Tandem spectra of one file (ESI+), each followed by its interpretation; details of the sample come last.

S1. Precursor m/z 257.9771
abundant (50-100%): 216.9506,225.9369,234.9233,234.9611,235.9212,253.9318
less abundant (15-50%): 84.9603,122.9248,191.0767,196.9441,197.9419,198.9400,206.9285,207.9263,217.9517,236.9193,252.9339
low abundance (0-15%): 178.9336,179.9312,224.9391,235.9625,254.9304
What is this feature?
Reads as inorganic or metal-containing ion. Estimated probability 0.80. Retention time: 13 s.

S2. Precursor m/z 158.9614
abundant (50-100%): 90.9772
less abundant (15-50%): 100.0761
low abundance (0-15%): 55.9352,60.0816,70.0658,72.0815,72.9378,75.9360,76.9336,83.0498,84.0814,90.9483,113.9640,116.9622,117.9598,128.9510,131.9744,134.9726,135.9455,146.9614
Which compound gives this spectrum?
Reads as inorganic or metal-containing ion. This scan alone may not settle the call. Estimated probability 0.75. Retention time: 13 s.

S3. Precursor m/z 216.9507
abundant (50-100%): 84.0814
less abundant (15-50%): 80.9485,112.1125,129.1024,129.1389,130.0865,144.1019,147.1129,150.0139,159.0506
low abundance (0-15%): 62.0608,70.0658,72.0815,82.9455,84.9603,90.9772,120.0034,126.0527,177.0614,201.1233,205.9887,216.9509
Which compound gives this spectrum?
Formula: undetermined. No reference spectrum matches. Retention time: 13 s.

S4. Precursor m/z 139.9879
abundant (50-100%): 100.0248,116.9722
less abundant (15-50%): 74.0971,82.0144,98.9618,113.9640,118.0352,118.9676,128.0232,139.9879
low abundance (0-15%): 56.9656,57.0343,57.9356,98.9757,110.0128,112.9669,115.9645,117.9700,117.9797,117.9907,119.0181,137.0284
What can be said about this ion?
Reads as inorganic or metal-containing ion. Estimated probability 0.80. Retention time: 13 s.

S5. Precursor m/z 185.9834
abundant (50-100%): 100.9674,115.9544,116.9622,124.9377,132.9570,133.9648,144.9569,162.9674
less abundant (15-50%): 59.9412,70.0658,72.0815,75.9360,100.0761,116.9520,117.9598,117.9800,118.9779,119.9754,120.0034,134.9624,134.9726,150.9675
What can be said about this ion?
Reads as inorganic or metal-containing ion. Estimated probability 0.80. Retention time: 14 s.

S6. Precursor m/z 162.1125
abundant (50-100%): 162.1125 [precursor]
less abundant (15-50%): 60.0816 [C3H10N+ (loss of C4H6O3)],70.0658 [C4H8N+ (loss of C3H8O3)],85.0290 [C4H5O2+ (loss of C3H11NO)],103.0394 [C4H7O3+ (loss of C3H9N)],120.9663
low abundance (0-15%): 55.0187 [C3H3O+ (loss of C4H13NO2)],57.0343 [C3H5O+ (loss of C4H11NO2)],60.0452 [C2H6NO+ (loss of C5H10O2)],61.0292 [C2H5O2+ (loss of C5H11NO)],69.0342 [C4H5O+ (loss of C3H11NO2)],73.0291 [C3H5O2+ (loss of C4H11NO)],84.0450 [C4H6NO+ (loss of C3H10O2)],97.0289,98.0605 [C5H8NO+ (loss of C2H8O2)],99.0445 [C5H7O2+ (loss of C2H9NO)],100.0220,102.0917 [C5H12NO+ (loss of C2H4O2)],116.0709 [C5H10NO2+ (loss of C2H6O)],117.0548 [C5H9O3+ (loss of C2H7N)],127.0392,144.0655
What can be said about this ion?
Ion formula C7H16NO3+; adduct and structure open. Estimated probability 1.00. Retention time: 16 s.

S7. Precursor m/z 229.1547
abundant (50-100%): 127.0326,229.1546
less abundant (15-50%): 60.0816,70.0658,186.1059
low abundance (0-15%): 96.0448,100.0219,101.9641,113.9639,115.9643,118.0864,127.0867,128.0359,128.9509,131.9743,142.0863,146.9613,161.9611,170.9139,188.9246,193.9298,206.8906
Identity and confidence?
Tentative composition C11H21N2O3+. This scan alone may not settle the call. Retention time: 17 s.

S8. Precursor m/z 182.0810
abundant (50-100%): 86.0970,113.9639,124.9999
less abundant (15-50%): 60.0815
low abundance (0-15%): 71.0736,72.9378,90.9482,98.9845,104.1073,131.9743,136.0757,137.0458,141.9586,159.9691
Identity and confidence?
Ion formula C9H12NO3+; adduct and structure open. Some main peaks are unassigned, so the spectrum may be mixed. Retention time: 18 s.

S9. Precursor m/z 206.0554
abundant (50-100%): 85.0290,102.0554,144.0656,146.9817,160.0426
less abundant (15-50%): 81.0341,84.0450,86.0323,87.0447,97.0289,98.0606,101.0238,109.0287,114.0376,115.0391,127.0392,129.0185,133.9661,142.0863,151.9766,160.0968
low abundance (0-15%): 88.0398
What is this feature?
Tentative composition C5H14NNaO4P+. This scan alone may not settle the call. Retention time: 19 s.

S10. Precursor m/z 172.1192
abundant (50-100%): 70.0658 [C4H8N+ (loss of C2H6N4O)],84.0449 [C4H6NO+ (loss of C2H8N4)],130.0500
less abundant (15-50%): 102.0554,112.0872 [C5H10N3+ (loss of CH4N2O)],128.9509,172.1192 [precursor]
low abundance (0-15%): 55.9352,71.0691,72.0814,72.9378,86.0969,88.9689,90.9482,100.1125,105.9352,113.0905,113.9639,123.9455,131.0533,146.9613,149.9610
Identity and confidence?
C6H14N5O+; most likely C6H13N5O as [M+H]+. No structure assigned. This scan alone may not settle the call. Estimated probability 0.75. Retention time: 20 s.

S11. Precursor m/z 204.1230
abundant (50-100%): 60.0452 [C2H6NO+ (loss of C7H12O3)],85.0290 [C4H5O2+ (loss of C5H13NO2)],102.0376,102.0554 [C4H8NO2+ (loss of C5H10O2)],158.1177 [C8H16NO2+ (loss of CH2O2)]
less abundant (15-50%): 72.0815 [C4H10N+ (loss of C5H8O4)],84.0450 [C4H6NO+ (loss of C5H12O3)],84.0814 [C5H10N+ (loss of C4H8O4)],85.0113,86.0970 [C5H12N+ (loss of C4H6O4)],88.0398 [C3H6NO2+ (loss of C6H12O2)],90.0555 [C3H8NO2+ (loss of C6H10O2)],97.0289 [C5H5O2+ (loss of C4H13NO2)],109.0651 [C7H9O+ (loss of C2H9NO3)],118.0865 [C5H12NO2+ (loss of C4H6O2)],130.0500 [C5H8NO3+ (loss of C4H10O)],146.9818,157.9902,159.1128,188.0373,204.1232 [precursor]
low abundance (0-15%): 142.0322
What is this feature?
Tentative composition C9H18NO4+. Estimated probability 0.70. Retention time: 21 s.

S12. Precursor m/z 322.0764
abundant (50-100%): 86.0970 [C5H12N+],132.1021
less abundant (15-50%): 84.0450 [C4H6NO+],112.0509,130.0500 [C5H8NO3+ (loss of C6H8O7)],194.0449 [C9H8NO4+ (loss of C2H8O6)],212.0554 [C9H10NO5+ (loss of C2H6O5)],240.0502 [C10H10NO6+ (loss of CH6O4)],258.0608 [C10H12NO7+ (loss of CH2O2 + H2O)]
low abundance (0-15%): 85.0291 [C4H5O2+],87.1004,90.0377,102.0553 [C4H8NO2+],133.1053,148.0605 [C5H10NO4+ (loss of C6H6O6)],166.0502 [C8H8NO3+ (loss of C3H8O7)],172.0606 [C7H10NO4+ (loss of C4H6O6)],174.0397 [C6H8NO5+ (loss of C5H8O5)],176.0380,190.0713 [C7H12NO5+ (loss of C4H4O5)],222.0398 [C10H8NO5+ (loss of CH8O5)],276.0718 [C10H14NO8+ (loss of CH2O2)]
What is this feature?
C11H16NO10+; most likely C11H15NO10 as [M+H]+. No structure assigned. Class: Carboxylic acids and derivatives. Estimated probability 0.99. Retention time: 22 s.
Candidates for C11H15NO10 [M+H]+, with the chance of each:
  O=C(O)CCC(NC(=O)CC(O)(CC(=O)O)C(=O)O)C(=O)O: 0.41
  O=C(O)CCC(NC(=O)C(O)(CC(=O)O)CC(=O)O)C(=O)O: 0.08
  none of these: 0.51

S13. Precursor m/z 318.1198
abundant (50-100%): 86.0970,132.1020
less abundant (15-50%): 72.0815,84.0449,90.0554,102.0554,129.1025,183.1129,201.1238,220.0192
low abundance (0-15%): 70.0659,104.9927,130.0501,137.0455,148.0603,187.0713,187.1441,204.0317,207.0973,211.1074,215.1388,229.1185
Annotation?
Low-mass fragments fit 132.1020 C6H14NO2+, 130.0501 C5H8NO3+, 129.1025 C6H13N2O+, 102.0554 C4H8NO2+, 90.0554 C3H8NO2+, 86.0970 C5H12N+, 84.0449 C4H6NO+. Often a marker: 86.0970 (leucine or isoleucine immonium), 84.0449 (glutamate or glutamine fragment); isomers are possible. Formula: undetermined. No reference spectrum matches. Retention time: 22 s.

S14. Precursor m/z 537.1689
abundant (50-100%): 137.0459 [C5H5N4O+]
less abundant (15-50%): 152.0572 [C5H6N5O+]
low abundance (0-15%): 63.0588,84.0450 [C4H6NO+],112.0510 [C4H6N3O+],137.9908,148.0607 [C5H10NO4+],185.9691,258.3087,367.4080
What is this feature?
Tentative composition C20H25N8O10+. This scan alone may not settle the call. Estimated probability 0.74. Retention time: 23 s.
Candidates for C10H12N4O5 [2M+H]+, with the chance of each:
  Inosine, O=c1nc[nH]c2c1ncn2C1OC(CO)C(O)C1O: 0.17
  none of these: 0.83

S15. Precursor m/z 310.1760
abundant (50-100%): 70.0658 [C4H8N+],213.1234 [C10H17N2O3+ (loss of C5H7NO)]
less abundant (15-50%): 98.0605 [C5H8NO+],116.0709 [C5H10NO2+ (loss of C10H14N2O2)],126.0551 [C6H8NO2+ (loss of C9H16N2O2)],310.1760 [precursor]
low abundance (0-15%): 71.0692,167.1181 [C9H15N2O+ (loss of C6H9NO3)],195.1129 [C10H15N2O2+ (loss of C5H9NO2)],214.1269,274.0921,292.1023
Annotation?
[M+H]+ of C15H23N3O4; probably Pro-Pro-Pro, O=C(O)C1CCCN1C(=O)C1CCCN1C(=O)C1CCCN1 or a near isomer. Class: Polypeptides. Estimated probability 0.78. Retention time: 24 s.
Candidates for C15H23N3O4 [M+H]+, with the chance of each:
  Pro-Pro-Pro, O=C(O)C1CCCN1C(=O)C1CCCN1C(=O)C1CCCN1: 0.78
  none of these: 0.22

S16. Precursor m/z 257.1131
abundant (50-100%): 104.1074 [C5H14NO+ (loss of C6H3NO4)],125.0711 [C6H9N2O+ (loss of C5H8O4)],257.1132 [precursor]
less abundant (15-50%): 108.0448 [C6H6NO+ (loss of C5H11NO4)],240.0865 [C11H14NO5+ (loss of NH3)]
low abundance (0-15%): 70.0658 [C4H8N+ (loss of C7H9NO5)],72.0814,82.0657 [C5H8N+ (loss of C6H9NO5)],84.0449,84.0813,86.0970 [C5H12N+ (loss of C6H5NO5)],97.0288,105.1109,125.0001,126.0745,126.0788,127.0504 [C5H7N2O2+ (loss of C6H10O3)],129.1026,149.0234 [C8H5O3+ (loss of C3H12N2O2)],184.0733,185.9012,241.0901
What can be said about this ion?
Tentatively 1-(beta-Ribofuranosyl)-1,4-dihydronicotinamide, NC(=O)C1=CN(C2OC(CO)C(O)C2O)C=CC1 (C11H16N2O5, [M+H]+). Estimated probability 0.53. Retention time: 24 s.
Candidates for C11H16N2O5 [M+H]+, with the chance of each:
  1-(beta-Ribofuranosyl)-1,4-dihydronicotinamide, NC(=O)C1=CN(C2OC(CO)C(O)C2O)C=CC1: 0.53
  O=C(NC1OC(CO)C(O)C1O)C1=CN=CCC1: 0.04
  none of these: 0.43

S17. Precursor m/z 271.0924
abundant (50-100%): 139.0502 [C6H7N2O2+ (loss of C5H8O4)]
less abundant (15-50%): 140.0343 [C6H6NO3+ (loss of C5H9NO3)]
low abundance (0-15%): 57.0343,70.0658 [C4H8N+],73.0291,85.0290 [C4H5O2+ (loss of C7H10N2O4)],97.0288,115.0393,133.0496,137.0457,138.0492,140.0537,152.0707 [C8H10NO2+ (loss of C3H5NO4)],157.9899,185.9852,203.9953,217.9744,271.0920 [precursor]
What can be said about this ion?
C11H15N2O6+; most likely C11H14N2O6 as [M+H]+. No structure assigned. Estimated probability 0.81. Retention time: 24 s.
Candidates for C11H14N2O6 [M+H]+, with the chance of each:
  1 Beta-ribofuranosylpyridin-4-one 3-carboxamide, NC(=O)c1cn(C2OC(CO)C(O)C2O)ccc1=O: 0.13
  none of these: 0.87

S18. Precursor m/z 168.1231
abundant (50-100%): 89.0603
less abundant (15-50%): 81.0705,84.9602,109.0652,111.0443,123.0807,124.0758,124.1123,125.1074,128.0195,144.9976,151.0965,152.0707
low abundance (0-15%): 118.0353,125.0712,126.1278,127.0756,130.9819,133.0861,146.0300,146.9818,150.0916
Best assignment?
Tentative composition C6H18NO4+. Retention time: 25 s.

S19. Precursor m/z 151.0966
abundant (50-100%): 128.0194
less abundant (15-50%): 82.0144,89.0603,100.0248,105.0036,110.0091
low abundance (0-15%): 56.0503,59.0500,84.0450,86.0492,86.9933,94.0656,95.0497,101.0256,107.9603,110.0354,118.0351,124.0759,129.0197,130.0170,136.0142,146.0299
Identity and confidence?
Ion formula C6H15O4+; adduct and structure open. Possibly formed in the source. Some main peaks are unassigned, so the spectrum may be mixed. Retention time: 25 s.

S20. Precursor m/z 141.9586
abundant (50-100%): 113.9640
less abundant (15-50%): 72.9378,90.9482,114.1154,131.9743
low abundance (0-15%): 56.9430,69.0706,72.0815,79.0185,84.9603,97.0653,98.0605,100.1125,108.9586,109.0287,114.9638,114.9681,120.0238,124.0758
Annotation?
Reads as inorganic or metal-containing ion. Estimated probability 0.80. Retention time: 26 s.

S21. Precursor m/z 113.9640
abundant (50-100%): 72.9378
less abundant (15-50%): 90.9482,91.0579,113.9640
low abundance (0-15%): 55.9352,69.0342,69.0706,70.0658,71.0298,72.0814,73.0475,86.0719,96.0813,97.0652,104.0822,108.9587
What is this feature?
Likely iron adduct ion: FeC2H4NO+. Estimated probability 0.97. Retention time: 26 s.

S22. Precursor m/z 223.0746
abundant (50-100%): 134.0271 [C4H8NO2S+ (loss of C3H7NO2)]
less abundant (15-50%): 88.0221 [C3H6NS+ (loss of C4H9NO4)],155.9747
low abundance (0-15%): 56.0503 [C3H6N+ (loss of C4H9NO4S)],70.0659 [C4H8N+ (loss of C3H7NO4S)],103.0394 [C4H7O3+ (loss of C3H8N2OS)],109.0288 [C6H5O2+ (loss of CH10N2O2S)],113.9639 [C3NO2S+ (loss of C4H15NO2)],127.0392 [C6H7O3+ (loss of CH8N2OS)],135.0306,136.0229,137.9644,141.9587,149.0235,154.9416,156.9827,172.9521,177.9562,178.0724,193.0723,200.9723,223.0746 [precursor]
Annotation?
Likely Cystathionine, NC(CCSCC(N)C(=O)O)C(=O)O (C7H14N2O4S, [M+H]+). Class: Carboxylic acids and derivatives. Estimated probability 0.76. Retention time: 27 s.
Candidates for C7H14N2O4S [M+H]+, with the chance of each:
  Cystathionine, NC(CCSCC(N)C(=O)O)C(=O)O: 0.76
  none of these: 0.24

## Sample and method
Organism: Homo sapiens
Instrument: Q Exactive
Study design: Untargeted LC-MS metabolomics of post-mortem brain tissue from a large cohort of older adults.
Material: brain tissue
Title: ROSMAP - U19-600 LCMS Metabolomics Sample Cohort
